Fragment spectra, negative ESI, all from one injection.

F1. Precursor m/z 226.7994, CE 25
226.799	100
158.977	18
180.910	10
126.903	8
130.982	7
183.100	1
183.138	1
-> Likely inorganic or metal-containing ion. Confidence 0.80. RT = 1362 s

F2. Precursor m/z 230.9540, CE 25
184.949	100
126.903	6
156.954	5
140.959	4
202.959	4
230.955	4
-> Likely inorganic or metal-containing ion. Confidence 0.80. RT = 1362 s

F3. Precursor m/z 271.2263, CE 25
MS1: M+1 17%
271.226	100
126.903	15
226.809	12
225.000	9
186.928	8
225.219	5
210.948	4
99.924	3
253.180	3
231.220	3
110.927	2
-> Ion formula probably C16H31O3-. RT = 1362 s

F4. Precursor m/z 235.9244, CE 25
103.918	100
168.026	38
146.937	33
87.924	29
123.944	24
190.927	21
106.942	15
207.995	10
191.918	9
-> Likely inorganic or metal-containing ion. Confidence 0.80. RT = 1362 s

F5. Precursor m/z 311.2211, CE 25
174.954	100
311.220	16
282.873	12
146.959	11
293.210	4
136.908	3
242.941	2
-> Ion formula probably C18H31O4-. A better scan would help confirm this. Much of the strong signal is not assigned to this ion. The spectrum may be mixed. RT = 1363 s

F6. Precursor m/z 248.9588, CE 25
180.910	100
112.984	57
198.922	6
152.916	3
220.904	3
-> Likely inorganic or metal-containing ion. Confidence 0.80. The spectrum may be mixed. RT = 1363 s

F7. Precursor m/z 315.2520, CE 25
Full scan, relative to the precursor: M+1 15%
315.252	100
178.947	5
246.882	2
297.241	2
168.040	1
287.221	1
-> Ion formula probably C18H35O4-. A better scan would help confirm this. RT = 1363 s

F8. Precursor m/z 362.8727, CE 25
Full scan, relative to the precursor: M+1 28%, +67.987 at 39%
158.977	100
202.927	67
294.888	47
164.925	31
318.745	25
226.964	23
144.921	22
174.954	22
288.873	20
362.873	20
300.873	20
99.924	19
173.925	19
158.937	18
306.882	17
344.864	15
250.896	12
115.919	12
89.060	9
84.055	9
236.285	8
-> Likely inorganic or metal-containing ion. Confidence 0.80. RT = 1364 s

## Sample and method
Organism or sample type: Mus musculus
Instrument: Thermo Q Exactive Plus Orbitrap
Study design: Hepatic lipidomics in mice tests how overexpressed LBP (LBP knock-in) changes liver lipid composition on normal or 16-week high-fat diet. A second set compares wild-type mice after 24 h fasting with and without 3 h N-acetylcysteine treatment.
Sample: method: negative mode, reversed phase C18; genotype: wild type; treatment: normal diet; time: 16 weeks; material: liver
Dataset: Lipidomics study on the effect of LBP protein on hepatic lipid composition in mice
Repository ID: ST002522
